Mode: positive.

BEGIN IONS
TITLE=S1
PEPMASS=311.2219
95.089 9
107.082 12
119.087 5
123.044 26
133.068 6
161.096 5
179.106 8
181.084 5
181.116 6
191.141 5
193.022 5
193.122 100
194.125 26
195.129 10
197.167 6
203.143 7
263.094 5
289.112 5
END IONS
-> Ion C18H31O4+, likely [M+H]+ of C18H30O4; structure open. Confidence 0.81. tR 5.7 min.
Assigned peaks: 123.044 = C7H7O2+; 161.096 = C11H13O+; 179.106 = C11H15O2+; 193.122 = C12H17O2+

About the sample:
Sample origin: Homo sapiens
Instrument: maXis
Treatment: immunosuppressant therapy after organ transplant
Clinical group: transplant recipients, chronic illness
Method: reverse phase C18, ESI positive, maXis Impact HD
Side: Left
Material: face skin swab
Time: lab visit
Extract: methanol 100%
Title: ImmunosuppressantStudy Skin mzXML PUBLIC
